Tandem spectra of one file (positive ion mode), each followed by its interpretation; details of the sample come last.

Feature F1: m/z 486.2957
[(55.9600,4), (84.0186,5), (120.9663,10), (176.9928,41) C3H7NaO5P+, (290.1047,5), (425.2453,7) C21H39NaO5P+, (443.2538,100) C21H41NaO6P+]
Best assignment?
Probably LPE O-18:2, C23H46NO6P, as [M+Na]+. It comes off at 6.5 min.

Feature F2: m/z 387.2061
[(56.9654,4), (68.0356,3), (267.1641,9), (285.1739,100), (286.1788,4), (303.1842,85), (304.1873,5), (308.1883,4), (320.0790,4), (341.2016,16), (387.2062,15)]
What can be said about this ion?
Mass differences fit CH2O2 to 341.2016. Ranked ion formulas (unconfirmed): C16H37O6P2+ (score 0.30, explains 80%); C17H31N4O4S+ (score 0.21, explains 79%). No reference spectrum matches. It comes off at 6.8 min.

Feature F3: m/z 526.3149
[(57.0704,23) C4H9+, (63.9183,3), (69.0704,4), (71.0858,21) C5H11+, (81.0700,7) C6H9+, (83.0857,5) C6H11+, (85.1014,15) C6H13+, (86.0967,7) C5H12N+, (88.0396,18) C3H6NO2+, (95.0857,7) C7H11+, (104.1071,17) C5H14NO+, (106.0499,4) C3H8NO3+, (124.9997,4) C2H6O4P+, (155.0105,6) C3H8O5P+, (184.0737,76) C5H15NO4P+, (185.0772,19), (341.3057,100) C21H41O3+, (342.3087,5), (430.7055,4), (459.7353,4)]
Which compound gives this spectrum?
Tentatively the lipid LPS 18:0 (C24H48NO9P, [M+H]+). It comes off at 6.7 min.

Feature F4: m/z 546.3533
[(86.0967,16) C5H12N+, (104.1072,100) C5H14NO+, (146.9820,15) C2H5NaO4P+, (341.3061,6) C21H41O3+, (487.2804,32) C23H45NaO7P+, (488.2847,4), (546.3530,7) C26H54NNaO7P+ (precursor)]
Identity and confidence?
Ion C26H54NNaO7P+, likely [M+Na]+ of C26H54NO7P; structure open. Class: Glycerophospholipids. It comes off at 6.9 min.

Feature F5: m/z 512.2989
[(57.0703,20) C4H9+, (60.0448,11) C2H6NO+, (71.0859,18) C5H11+, (85.1014,8) C6H13+, (86.0965,10) C5H12N+, (87.0995,7), (88.0394,80) C3H6NO2+, (95.0858,7) C7H11+, (98.9842,6) H4O4P+, (104.1071,80) C5H14NO+, (105.1106,9), (106.0500,30) C3H8NO3+, (125.0002,6) C2H6O4P+, (155.0103,41) C3H8O5P+, (179.8424,5), (184.0733,71) C5H15NO4P+, (185.0771,10), (327.2898,100) C20H39O3+, (328.2944,8), (340.2850,8) C20H38NO3+, (407.2560,10) C20H40O6P+, (414.2271,5) C17H37NO8P+]
Best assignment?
Tentatively the lipid LPS 17:0 (C23H46NO9P, [M+H]+). It comes off at 6.5 min.

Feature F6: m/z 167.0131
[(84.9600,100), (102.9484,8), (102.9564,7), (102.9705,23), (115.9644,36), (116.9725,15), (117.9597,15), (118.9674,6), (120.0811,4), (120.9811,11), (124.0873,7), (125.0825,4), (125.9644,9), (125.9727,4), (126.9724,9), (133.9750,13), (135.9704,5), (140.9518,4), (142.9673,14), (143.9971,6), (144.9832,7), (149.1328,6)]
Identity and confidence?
Reads as inorganic or metal-containing ion. It comes off at 6.8 min.

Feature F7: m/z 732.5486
[(87.0443,10) C4H7O2+, (89.0599,100) C4H9O2+, (133.0862,60) C6H13O3+, (177.1126,17) C8H17O4+]
Annotation?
Tentatively CCCCCCCCCCCCOCCOCCOCCOCCOCCOCCOCCOCCOCCOCCOCCOCCO or a related isomer (C36H74O13, [M+NH4]+). Class: Organooxygen compounds. It comes off at 6.9 min.
Chance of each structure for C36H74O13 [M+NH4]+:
  CCCCCCCCCCCCOCCOCCOCCOCCOCCOCCOCCOCCOCCOCCOCCOCCO, p=58%
  CCCCCCCCCCCCC(O)COCCOCCOCCOCCOCCOCCOCCOCCOCCOCCOCCO, p=3%
  something else, p=39%

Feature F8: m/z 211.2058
[(55.0548,8) C4H7+, (57.0705,100) C4H9+, (67.0547,38) C5H7+, (69.0703,31) C5H9+, (71.0859,69) C5H11+, (81.0702,37) C6H9+, (85.1014,19) C6H13+, (93.0703,5) C7H9+, (95.0857,57) C7H11+, (97.1013,6) C7H13+, (109.1015,25) C8H13+, (119.9573,59), (123.1169,5) C9H15+, (137.9680,28), (146.9591,6), (146.9741,24), (160.9849,4), (164.9702,5), (164.9847,5), (169.9759,6), (169.9897,13), (189.0061,4)]
What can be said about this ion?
Tentatively Myristic acid, CCCCCCCCCCCCCC(=O)O or a related isomer (C14H28O2, [M+H-H2O]+). Class: Fatty Acyls. It comes off at 6.8 min.
Chance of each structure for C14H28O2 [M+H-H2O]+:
  Myristic acid, CCCCCCCCCCCCCC(=O)O, p=65%
  2-hydroxytetradecan-5-one, CCCCCCCCCC(=O)CCC(C)O, p=8%
  1-hydroxytetradecan-4-one, CCCCCCCCCCC(=O)CCCO, p=5%
  something else, p=22%

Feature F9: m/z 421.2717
[(57.0705,17) C4H9+, (67.0545,3), (71.0860,15) C5H11+, (81.0700,12) C6H9+, (83.0858,8) C6H11+, (85.1013,11) C6H13+, (95.0857,20) C7H11+, (97.1013,11) C7H13+, (98.9844,24) H4O4P+, (109.1013,8) C8H13+, (111.1169,3), (155.0107,100) C3H8O5P+, (161.0300,10), (301.2026,7)]
Which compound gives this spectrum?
Tentative composition C21H42O6P+. Class: Glycerophospholipids. It comes off at 6.9 min.
Chance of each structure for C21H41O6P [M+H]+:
  CPA(18:0/0:0), CCCCCCCCCCCCCCCCCC(=O)OCC1COP(=O)(O)O1, p=41%
  something else, p=59%

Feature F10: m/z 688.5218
[(87.0444,8) C4H7O2+, (89.0599,100) C4H9O2+, (133.0862,67) C6H13O3+, (177.1122,12) C8H17O4+]
Which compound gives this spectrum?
Ion C34H74NO12+, likely [M+NH4]+ of C34H70O12; structure open. Class: Organooxygen compounds. It comes off at 6.9 min.
Chance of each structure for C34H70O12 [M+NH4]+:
  CCCCCCCCCCCCOCCOCCOCCOCCOCCOCCOCCOCCOCCOCCOCCO, p=36%
  CCCCCCCCCCC(C)OCCOCCOCCOCCOCCOCCOCCOCCOCCOCCOCCO (in silico), p=4%
  something else, p=60%

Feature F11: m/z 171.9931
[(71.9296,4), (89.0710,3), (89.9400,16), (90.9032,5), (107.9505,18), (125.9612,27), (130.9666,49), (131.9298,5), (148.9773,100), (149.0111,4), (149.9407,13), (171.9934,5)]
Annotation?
Reads as inorganic or metal-containing ion. It comes off at 6.7 min.

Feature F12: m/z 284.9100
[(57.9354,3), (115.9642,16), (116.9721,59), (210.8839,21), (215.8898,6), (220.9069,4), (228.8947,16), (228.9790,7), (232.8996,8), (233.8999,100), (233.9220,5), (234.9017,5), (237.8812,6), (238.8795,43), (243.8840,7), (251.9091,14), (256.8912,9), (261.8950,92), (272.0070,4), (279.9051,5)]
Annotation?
Reads as inorganic or metal-containing ion. It comes off at 6.6 min.

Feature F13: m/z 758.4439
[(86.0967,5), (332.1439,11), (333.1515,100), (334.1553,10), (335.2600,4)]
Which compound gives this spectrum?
Ranked ion formulas (unconfirmed): C35H69NO14P+ (score 0.11, explains 100%). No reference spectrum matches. It comes off at 6.9 min.

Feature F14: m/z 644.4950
[(87.0442,8) C4H7O2+, (89.0599,100) C4H9O2+, (133.0862,65) C6H13O3+, (177.1127,16) C8H17O4+, (459.2815,10) C20H43O11+]
Annotation?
Ion C32H70NO11+, likely [M+NH4]+ of C32H66O11; structure open. It comes off at 6.9 min.
Chance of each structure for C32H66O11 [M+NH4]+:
  CCCCCCCCCCCCOCCOCCOCCOCCOCCOCCOCCOCCOCCOCCO, p=37%
  CC(C)CC(C)CC(CC(C)C)OCCOCCOCCOCCOCCOCCOCCOCCOCCOCCO, p=6%
  CCCCCCCCCCC(C)OCCOCCOCCOCCOCCOCCOCCOCCOCCOCCO (in silico), p=4%
  something else, p=53%

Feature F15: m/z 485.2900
[(57.0703,17) C4H9+, (60.0513,4), (61.0759,4), (71.0860,6) C5H11+, (81.0701,7) C6H9+, (85.1016,6) C6H13+, (95.0858,9) C7H11+, (149.9588,6), (150.8615,5), (155.0107,12) C3H8O5P+, (239.0939,5), (264.0336,5), (313.2737,100) C19H37O3+, (314.2774,9), (405.9304,7), (452.8665,6)]
Identity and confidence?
Tentatively the lipid LPG 16:0 (C22H45O9P, [M+H]+). It comes off at 6.6 min.

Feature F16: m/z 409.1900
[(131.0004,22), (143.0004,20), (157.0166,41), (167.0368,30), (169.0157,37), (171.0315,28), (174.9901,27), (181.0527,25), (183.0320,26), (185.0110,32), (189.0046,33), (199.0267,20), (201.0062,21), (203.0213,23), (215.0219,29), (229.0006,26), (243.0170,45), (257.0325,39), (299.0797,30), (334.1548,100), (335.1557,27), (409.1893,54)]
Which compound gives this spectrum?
Reads as metal adduct ion. It comes off at 6.9 min.

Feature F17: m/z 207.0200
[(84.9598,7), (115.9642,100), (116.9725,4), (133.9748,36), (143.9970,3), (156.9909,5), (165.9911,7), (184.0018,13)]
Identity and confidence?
Reads as inorganic or metal-containing ion. A better scan would help confirm this. It comes off at 6.5 min.

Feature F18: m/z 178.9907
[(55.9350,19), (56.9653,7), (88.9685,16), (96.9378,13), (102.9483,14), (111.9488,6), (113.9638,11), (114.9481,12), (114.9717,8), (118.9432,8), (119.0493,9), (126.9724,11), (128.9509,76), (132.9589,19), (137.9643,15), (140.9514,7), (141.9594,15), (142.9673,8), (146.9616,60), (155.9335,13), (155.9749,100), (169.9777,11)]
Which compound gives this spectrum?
Reads as inorganic or metal-containing ion. It comes off at 6.6 min.

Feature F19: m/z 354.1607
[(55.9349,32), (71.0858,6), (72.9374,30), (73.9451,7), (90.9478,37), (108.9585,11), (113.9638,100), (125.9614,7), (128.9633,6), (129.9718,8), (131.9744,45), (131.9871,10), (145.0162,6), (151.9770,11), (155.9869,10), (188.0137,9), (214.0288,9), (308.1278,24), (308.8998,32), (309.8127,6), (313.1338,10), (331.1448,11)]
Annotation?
Probably not a sample metabolite as such: iron adduct ion, FeC16H30N2O3+. It comes off at 6.7 min.

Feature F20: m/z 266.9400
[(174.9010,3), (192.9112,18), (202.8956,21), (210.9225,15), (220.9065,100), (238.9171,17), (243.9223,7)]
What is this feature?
Reads as inorganic or metal-containing ion. It comes off at 6.6 min.

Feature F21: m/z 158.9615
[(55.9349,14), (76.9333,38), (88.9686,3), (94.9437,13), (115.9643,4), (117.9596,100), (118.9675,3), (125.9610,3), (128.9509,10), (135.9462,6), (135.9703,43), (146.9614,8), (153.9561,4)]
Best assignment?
Reads as inorganic or metal-containing ion. It comes off at 6.6 min.

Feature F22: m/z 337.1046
[(55.0548,5) C4H7+, (67.0546,10) C5H7+, (69.0704,8) C5H9+, (81.0700,27) C6H9+, (83.0855,6) C6H11+, (95.0857,25) C7H11+, (109.1012,9) C8H13+, (118.8940,5), (212.2222,6), (269.2237,6), (271.0977,7) C16H15O4+, (273.1150,13), (291.1256,31), (337.1040,100) C18H18NaO5+ (precursor)]
Identity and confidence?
Tentative composition C18H18NaO5+. A better scan would help confirm this. It comes off at 6.7 min.

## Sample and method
Organism or sample type: Mus musculus
Mass spectrometer: Q Exactive
Study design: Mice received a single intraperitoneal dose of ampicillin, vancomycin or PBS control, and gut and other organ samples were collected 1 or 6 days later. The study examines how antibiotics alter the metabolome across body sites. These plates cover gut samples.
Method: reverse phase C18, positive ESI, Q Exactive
Extract: methanol-water (1:1)
Project: ABX 3D Mouse Plates 1-16
Repository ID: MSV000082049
